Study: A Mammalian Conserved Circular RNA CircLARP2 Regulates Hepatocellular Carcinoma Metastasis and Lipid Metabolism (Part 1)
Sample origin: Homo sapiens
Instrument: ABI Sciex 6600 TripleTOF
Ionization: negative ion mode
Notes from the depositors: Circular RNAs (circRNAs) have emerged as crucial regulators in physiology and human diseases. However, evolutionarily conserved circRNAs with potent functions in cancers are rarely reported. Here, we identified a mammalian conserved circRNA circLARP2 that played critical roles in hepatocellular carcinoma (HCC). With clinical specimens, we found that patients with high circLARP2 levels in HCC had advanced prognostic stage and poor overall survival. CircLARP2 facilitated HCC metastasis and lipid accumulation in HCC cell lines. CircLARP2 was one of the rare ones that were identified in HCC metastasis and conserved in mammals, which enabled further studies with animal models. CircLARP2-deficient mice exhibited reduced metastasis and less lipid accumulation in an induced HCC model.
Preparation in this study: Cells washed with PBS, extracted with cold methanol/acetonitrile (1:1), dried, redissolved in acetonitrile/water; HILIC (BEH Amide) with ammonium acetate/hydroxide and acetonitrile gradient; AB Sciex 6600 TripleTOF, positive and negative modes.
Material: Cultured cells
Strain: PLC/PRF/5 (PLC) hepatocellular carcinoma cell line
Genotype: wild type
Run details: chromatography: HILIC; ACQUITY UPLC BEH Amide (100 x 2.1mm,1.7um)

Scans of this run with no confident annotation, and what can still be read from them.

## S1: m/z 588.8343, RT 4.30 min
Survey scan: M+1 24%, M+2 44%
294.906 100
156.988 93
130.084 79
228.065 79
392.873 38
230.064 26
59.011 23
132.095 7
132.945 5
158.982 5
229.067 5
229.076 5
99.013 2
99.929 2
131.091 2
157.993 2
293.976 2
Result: Probably not a sample metabolite as such: salt cluster ion, C8H7O14ClF3Na4K2-. This scan alone may not settle the call. (p = 0.70)

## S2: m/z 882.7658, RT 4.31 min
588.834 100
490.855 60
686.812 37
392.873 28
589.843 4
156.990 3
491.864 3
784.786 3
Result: Probably not a sample metabolite as such: salt cluster ion, C12H12O24ClNa10K2-. (p = 0.53)

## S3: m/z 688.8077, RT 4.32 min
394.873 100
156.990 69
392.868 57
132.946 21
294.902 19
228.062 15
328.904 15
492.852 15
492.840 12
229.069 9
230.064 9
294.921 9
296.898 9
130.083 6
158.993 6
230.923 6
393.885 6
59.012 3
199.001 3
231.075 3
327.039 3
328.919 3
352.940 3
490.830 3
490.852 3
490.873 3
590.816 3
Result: Likely inorganic or metal-containing ion. This scan alone may not settle the call. (p = 0.76)

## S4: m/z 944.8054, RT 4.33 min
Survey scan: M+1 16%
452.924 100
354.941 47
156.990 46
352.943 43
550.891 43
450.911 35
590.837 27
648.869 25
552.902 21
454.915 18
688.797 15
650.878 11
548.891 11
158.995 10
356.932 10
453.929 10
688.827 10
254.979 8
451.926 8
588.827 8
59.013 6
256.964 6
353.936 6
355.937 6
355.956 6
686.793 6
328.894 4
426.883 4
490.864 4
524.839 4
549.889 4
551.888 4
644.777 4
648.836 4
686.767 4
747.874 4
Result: Probably not a sample metabolite as such: salt cluster ion, C11H18O29P2Na10K-. (p = 0.68)

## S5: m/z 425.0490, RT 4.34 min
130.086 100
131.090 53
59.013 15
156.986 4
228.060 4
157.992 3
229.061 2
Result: Low-mass fragments fit 59.013 C2H3O2-. Formula candidates: C17H17N2O7S2- (96% of fragment height). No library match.

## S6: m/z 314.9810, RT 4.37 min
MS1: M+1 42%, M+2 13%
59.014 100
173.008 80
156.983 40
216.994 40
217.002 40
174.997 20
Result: Mass differences fit H3PO4 to 217.002. Low-mass fragments fit 59.014 C2H3O2-. No formula scored well. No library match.

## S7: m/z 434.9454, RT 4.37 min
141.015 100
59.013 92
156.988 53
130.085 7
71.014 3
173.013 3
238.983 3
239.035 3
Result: Probably not a sample metabolite as such: salt cluster ion, C8H15O12PNaK2-. (p = 0.86)

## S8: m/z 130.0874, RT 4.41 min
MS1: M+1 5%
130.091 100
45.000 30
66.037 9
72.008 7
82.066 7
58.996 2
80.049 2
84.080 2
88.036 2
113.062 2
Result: Low-mass fragments fit 113.062 C6H9O2-, 82.066 C5H8N-. No formula scored well. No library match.

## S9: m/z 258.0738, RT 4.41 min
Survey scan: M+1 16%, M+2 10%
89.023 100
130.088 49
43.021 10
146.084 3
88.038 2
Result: Formula candidates: C9H12N3O6- (76% of fragment height). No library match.

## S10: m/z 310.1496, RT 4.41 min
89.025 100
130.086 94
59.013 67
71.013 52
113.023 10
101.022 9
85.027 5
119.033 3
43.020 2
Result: Ion formula probably C12H24NO8-. (p = 0.83).
Annotated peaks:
- 59.013 = C2H3O2-
- 71.013 = C3H3O2-
- 89.025 = C3H5O3-
- 113.023 = C5H5O3-
- 130.086 = C6H12NO2-

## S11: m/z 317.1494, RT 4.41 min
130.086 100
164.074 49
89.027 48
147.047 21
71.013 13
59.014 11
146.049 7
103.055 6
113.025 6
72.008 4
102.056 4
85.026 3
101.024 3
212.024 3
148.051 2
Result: Low-mass fragments fit 113.025 C5H5O3-, 71.013 C3H3O2-, 59.014 C2H3O2-. No formula scored well. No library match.

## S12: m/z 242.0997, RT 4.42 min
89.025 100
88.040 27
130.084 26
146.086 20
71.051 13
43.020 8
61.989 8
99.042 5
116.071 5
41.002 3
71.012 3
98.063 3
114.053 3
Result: Low-mass fragments fit 116.071 C5H10NO2-, 88.040 C3H6NO2-, 71.051 C4H7O-. No formula scored well. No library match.

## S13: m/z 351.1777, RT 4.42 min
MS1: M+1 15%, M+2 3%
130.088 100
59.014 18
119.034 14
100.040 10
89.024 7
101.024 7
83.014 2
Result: Ion formula probably C14H27N2O8-. (p = 0.52).
Annotated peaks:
- 59.014 = C2H3O2-
- 89.024 = C3H5O3-
- 100.040 = C4H6NO2-
- 101.024 = C4H5O3-
- 119.034 = C4H7O4-
- 130.088 = C6H12NO2-

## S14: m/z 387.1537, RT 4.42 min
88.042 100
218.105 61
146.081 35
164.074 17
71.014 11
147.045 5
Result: Low-mass fragments fit 146.081 C6H12NO3-, 88.042 C3H6NO2-, 71.014 C3H3O2-. No formula scored well. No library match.

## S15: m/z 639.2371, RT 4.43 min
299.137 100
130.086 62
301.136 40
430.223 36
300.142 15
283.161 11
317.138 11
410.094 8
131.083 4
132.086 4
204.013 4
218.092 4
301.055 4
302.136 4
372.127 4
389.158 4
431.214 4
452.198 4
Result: Formula candidates: C24H39N4O16- (97% of fragment height). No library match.

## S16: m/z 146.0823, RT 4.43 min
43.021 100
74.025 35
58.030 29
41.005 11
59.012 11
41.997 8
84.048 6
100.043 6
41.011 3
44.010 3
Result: Ion formula probably C6H12NO3-. Some main peaks are unassigned, so the spectrum may be mixed. The spectrum may be mixed.
